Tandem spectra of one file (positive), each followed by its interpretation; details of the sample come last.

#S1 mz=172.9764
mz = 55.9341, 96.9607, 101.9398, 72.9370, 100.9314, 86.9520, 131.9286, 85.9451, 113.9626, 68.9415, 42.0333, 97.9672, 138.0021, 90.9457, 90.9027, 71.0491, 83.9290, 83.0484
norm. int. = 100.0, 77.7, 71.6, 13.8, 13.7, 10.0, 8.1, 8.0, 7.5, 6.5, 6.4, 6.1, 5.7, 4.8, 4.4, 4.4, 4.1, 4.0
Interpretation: Likely inorganic or metal-containing ion. (p = 0.80). It comes off at 2.6 min.

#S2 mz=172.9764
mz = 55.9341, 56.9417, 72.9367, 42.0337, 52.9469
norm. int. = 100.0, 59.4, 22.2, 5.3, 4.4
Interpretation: Likely inorganic or metal-containing ion. (p = 0.80). It comes off at 2.8 min.

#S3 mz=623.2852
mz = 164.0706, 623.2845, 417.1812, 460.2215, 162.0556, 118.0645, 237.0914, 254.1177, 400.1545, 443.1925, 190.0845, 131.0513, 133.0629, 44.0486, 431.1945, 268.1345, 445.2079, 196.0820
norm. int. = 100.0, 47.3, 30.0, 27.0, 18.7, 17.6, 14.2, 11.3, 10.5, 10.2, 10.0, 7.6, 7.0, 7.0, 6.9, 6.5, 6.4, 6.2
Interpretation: Ion formula probably C36H39N4O6+. (p = 0.59). It comes off at 2.8 min.
Peak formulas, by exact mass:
44.0486 C2H6N+
118.0645 C8H8N+
162.0556 C9H8NO2+
164.0706 C9H10NO2+
196.0820 C6H14NO6+
237.0914 C16H13O2+
254.1177 C16H16NO2+
400.1545 C25H22NO4+
431.1945 C26H27N2O4+ loss of C10H12N2O2
460.2215 C27H30N3O4+ loss of C9H9NO2
623.2845 precursor

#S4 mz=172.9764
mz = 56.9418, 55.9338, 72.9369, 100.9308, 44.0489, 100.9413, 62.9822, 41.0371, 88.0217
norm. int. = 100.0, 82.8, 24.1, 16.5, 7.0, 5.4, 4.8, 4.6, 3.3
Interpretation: Likely inorganic or metal-containing ion. (p = 0.80). It comes off at 2.7 min.

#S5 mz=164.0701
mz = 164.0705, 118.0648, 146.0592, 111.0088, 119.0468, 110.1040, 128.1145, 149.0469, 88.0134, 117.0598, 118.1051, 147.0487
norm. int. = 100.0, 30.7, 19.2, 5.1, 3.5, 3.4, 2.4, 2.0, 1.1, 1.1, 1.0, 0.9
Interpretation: C9H10NO2+; most likely C9H9NO2 as [M+H]+. No structure assigned. A better scan would help confirm this. (p = 0.85). It comes off at 2.8 min.
Peak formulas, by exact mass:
118.0648 C8H8N+ loss of CH2O2
146.0592 C9H8NO+ loss of H2O
164.0705 precursor

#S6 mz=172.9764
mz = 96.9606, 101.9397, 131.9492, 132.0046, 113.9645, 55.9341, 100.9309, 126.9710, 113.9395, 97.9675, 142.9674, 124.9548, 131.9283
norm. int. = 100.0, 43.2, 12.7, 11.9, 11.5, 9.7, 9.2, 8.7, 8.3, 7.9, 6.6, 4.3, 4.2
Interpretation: Likely inorganic or metal-containing ion. (p = 0.80). It comes off at 2.9 min.

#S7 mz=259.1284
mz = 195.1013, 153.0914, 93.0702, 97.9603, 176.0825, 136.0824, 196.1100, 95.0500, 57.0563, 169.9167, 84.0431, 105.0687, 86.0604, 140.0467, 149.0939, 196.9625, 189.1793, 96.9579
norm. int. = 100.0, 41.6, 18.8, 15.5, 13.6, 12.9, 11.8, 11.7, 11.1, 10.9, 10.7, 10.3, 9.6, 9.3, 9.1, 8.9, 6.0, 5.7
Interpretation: Fragments with one fitting formula: 93.0702 C7H9+, 86.0604 C4H8NO+. Candidate ion formulas, none certain: C11H19N2O5+, score 0.31. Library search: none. It comes off at 2.6 min.

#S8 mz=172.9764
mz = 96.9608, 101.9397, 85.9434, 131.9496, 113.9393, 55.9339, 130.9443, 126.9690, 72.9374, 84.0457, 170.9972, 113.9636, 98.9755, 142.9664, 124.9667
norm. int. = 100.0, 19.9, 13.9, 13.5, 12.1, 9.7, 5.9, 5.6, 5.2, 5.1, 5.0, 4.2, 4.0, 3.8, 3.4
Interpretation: Likely inorganic or metal-containing ion. (p = 0.80). It comes off at 2.7 min.

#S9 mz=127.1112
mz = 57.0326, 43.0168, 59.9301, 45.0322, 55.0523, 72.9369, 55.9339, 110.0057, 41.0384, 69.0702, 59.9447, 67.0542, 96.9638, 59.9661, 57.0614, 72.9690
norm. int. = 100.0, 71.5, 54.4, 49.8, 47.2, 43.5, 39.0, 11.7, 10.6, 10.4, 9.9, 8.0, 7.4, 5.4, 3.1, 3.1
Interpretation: C8H15O+; most likely C8H14O as [M+H]+. No structure assigned. It comes off at 2.8 min.

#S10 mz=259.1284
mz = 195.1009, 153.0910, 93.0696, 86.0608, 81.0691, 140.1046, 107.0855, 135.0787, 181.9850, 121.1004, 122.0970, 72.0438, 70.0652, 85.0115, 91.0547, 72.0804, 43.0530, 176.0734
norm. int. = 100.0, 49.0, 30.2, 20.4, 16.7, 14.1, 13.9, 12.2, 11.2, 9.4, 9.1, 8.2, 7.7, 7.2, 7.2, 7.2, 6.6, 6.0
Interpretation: Fragments with one fitting formula: 122.0970 C8H12N+, 121.1004 C9H13+, 93.0696 C7H9+, 91.0547 C7H7+, 86.0608 C4H8NO+, 81.0691 C6H9+, 72.0804 C4H10N+, 72.0438 C3H6NO+, 70.0652 C4H8N+, 43.0530 C3H7+. Candidate ion formulas, none certain: C11H19N2O5+, score 0.47. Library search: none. It comes off at 2.7 min.

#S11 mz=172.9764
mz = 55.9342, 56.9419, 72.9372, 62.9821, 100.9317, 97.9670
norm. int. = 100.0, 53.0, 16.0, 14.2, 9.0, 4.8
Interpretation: Likely inorganic or metal-containing ion. (p = 0.80). It comes off at 2.8 min.

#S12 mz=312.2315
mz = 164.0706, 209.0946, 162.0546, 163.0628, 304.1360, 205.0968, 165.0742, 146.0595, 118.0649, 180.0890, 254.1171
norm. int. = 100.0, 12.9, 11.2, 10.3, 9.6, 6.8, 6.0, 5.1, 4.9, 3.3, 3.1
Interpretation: Ion formula probably C21H30NO+. A better scan would help confirm this. It comes off at 2.7 min.

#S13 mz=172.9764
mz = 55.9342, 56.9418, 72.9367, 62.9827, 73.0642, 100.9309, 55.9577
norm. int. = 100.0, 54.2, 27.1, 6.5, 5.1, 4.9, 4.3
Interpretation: Likely inorganic or metal-containing ion. (p = 0.80). It comes off at 2.6 min.

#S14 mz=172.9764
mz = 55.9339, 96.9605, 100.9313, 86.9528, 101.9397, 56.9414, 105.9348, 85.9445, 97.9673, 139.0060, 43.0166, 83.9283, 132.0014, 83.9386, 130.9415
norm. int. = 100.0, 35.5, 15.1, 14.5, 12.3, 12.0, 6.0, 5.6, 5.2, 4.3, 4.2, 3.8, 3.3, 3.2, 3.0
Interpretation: Likely inorganic or metal-containing ion. (p = 0.80). It comes off at 2.9 min.

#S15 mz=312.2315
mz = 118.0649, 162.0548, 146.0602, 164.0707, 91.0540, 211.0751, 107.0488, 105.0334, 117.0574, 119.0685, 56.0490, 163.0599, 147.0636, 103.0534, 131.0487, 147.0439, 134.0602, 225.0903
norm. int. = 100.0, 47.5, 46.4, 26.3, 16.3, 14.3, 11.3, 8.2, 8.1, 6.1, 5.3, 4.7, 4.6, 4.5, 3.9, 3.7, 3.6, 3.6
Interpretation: Ion formula probably C21H30NO+. (p = 0.73). It comes off at 2.7 min.
Peak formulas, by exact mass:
56.0490 C3H6N+
91.0540 C7H7+
103.0534 C8H7+
105.0334 C7H5O+
107.0488 C7H7O+
118.0649 C8H8N+ loss of C13H22O
146.0602 C9H8NO+ loss of C12H22
Structure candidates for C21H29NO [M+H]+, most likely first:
Dimepheptanol, CCC(O)C(CC(C)N(C)C)(c1ccccc1)c1ccccc1 0.47
other 0.53

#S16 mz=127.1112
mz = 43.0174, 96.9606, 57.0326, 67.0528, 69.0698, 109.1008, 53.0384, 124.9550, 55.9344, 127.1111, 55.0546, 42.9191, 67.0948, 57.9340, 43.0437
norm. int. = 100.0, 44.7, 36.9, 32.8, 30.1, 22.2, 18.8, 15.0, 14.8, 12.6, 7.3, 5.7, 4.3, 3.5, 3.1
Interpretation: C8H15O+; most likely C8H14O as [M+H]+. No structure assigned. (p = 0.90). It comes off at 2.6 min.
Peak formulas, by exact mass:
43.0174 C2H3O+ loss of C6H12
53.0384 C4H5+ loss of C4H10O
55.0546 C4H7+ loss of C4H8O
57.0326 C3H5O+ loss of C5H10
69.0698 C5H9+ loss of C3H6O
109.1008 C8H13+ loss of H2O
127.1111 precursor
Structure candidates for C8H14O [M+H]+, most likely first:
4-Octen-3-one, CCCC=CC(=O)CC 0.11
4-ethylhex-4-en-3-one, CC=C(CC)C(=O)CC 0.08
Oct-1-en-3-one, C=CC(=O)CCCCC 0.08
other 0.73

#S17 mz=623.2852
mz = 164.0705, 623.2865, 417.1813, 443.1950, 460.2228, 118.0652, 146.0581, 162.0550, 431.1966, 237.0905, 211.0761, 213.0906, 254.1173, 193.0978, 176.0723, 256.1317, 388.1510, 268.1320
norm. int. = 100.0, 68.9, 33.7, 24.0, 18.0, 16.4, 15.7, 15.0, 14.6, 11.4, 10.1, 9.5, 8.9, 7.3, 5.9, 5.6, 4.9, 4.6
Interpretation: Ion formula probably C36H39N4O6+. (p = 0.59). It comes off at 2.7 min.
Peak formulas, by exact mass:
118.0652 C8H8N+
146.0581 C7H6N4+•
162.0550 C9H8NO2+
164.0705 C9H10NO2+
193.0978 C10H13N2O2+
211.0761 C14H11O2+
213.0906 C14H13O2+
237.0905 C16H13O2+
254.1173 C16H16NO2+
256.1317 C16H18NO2+
268.1320 C17H18NO2+
443.1950 C27H27N2O4+ loss of C9H12N2O2
623.2865 precursor

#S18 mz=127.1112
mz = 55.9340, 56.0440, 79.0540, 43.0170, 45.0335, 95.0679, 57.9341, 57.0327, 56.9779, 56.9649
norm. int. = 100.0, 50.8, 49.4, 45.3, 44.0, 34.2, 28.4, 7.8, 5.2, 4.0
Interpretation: Ion formula probably C8H15O+. Much of the strong signal is not assigned to this ion. It comes off at 2.6 min.

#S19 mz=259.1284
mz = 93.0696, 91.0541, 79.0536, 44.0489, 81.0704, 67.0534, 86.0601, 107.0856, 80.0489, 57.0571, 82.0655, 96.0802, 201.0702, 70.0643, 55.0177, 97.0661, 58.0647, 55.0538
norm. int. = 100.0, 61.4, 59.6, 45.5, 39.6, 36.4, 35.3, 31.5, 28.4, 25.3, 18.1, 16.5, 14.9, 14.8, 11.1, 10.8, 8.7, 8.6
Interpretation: Candidate ion formulas, none certain: C11H19N2O5+, score 0.57. The first would be C11H18N2O5 as [M+H]+. Assuming C11H19N2O5+: fragments: 107.0856 C8H11+, 96.0802 C6H10N+, 93.0696 C7H9+, 91.0541 C7H7+, 86.0601 C4H8NO+, 82.0655 C5H8N+, 81.0704 C6H9+, 80.0489 C5H6N+, 79.0536 C6H7+, 70.0643 C4H8N+, 67.0534 C5H7+, 58.0647 C3H8N+, 55.0538 C4H7+, 55.0177 C3H3O+, 44.0489 C2H6N+. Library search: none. It comes off at 2.7 min.

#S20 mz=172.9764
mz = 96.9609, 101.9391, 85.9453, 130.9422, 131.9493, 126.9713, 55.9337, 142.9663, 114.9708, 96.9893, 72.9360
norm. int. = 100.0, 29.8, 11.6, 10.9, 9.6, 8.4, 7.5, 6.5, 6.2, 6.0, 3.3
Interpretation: Likely inorganic or metal-containing ion. (p = 0.80). It comes off at 2.8 min.

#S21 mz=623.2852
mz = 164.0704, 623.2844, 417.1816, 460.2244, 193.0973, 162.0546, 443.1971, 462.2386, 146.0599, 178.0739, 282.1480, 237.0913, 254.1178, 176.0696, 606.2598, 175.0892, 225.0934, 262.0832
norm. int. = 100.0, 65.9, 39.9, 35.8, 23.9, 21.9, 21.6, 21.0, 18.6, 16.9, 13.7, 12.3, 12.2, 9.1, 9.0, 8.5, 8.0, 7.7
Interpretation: Ion formula probably C36H39N4O6+. (p = 0.59). It comes off at 2.8 min.
Peak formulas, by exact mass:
146.0599 C9H8NO+
162.0546 C9H8NO2+
164.0704 C9H10NO2+
176.0696 C10H10NO2+
178.0739 C9H10N2O2+•
193.0973 C10H13N2O2+
237.0913 C16H13O2+
254.1178 C16H16NO2+
282.1480 C18H20NO2+
606.2598 C36H36N3O6+ loss of NH3
623.2844 precursor

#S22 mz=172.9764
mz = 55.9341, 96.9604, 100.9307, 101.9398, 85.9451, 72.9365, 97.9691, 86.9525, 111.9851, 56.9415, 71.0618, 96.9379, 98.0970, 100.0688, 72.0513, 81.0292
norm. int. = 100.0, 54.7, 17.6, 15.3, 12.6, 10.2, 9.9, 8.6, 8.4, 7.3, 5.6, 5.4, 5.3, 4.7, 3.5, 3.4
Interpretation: Likely inorganic or metal-containing ion. (p = 0.80). It comes off at 2.7 min.

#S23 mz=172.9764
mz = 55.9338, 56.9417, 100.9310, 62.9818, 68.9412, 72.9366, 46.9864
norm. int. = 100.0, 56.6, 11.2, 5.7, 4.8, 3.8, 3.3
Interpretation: Likely inorganic or metal-containing ion. (p = 0.80). It comes off at 2.9 min.

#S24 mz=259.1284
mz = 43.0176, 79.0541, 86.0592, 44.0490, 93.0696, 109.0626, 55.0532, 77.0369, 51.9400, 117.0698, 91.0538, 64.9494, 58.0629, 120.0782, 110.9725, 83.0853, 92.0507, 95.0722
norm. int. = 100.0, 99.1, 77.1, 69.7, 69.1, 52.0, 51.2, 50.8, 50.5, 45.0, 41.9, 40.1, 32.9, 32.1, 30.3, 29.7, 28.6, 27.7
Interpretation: Fragments with one fitting formula: 117.0698 C9H9+, 93.0696 C7H9+, 91.0538 C7H7+, 86.0592 C4H8NO+, 83.0853 C6H11+, 79.0541 C6H7+, 55.0532 C4H7+, 44.0490 C2H6N+, 43.0176 C2H3O+. Candidate ion formulas, none certain: C11H19N2O5+, score 0.16. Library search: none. It comes off at 2.6 min.

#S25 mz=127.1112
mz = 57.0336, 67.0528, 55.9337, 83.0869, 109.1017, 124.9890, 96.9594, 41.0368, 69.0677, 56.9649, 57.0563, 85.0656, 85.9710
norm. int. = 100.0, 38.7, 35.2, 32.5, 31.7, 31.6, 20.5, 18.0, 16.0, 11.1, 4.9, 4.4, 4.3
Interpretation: C8H15O+; most likely C8H14O as [M+H]+. No structure assigned. It comes off at 2.8 min.

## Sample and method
Source: Aspergillus section Flavi
Acquired on: Agilent Quadrupole Time-of-Flight LC/MS
Sample: medium: Czapek yeast agar (CYA); material: agar culture plugs; extract: isopropanol:ethyl acetate (1:3) with 1% formic acid; time: 7 days
Title: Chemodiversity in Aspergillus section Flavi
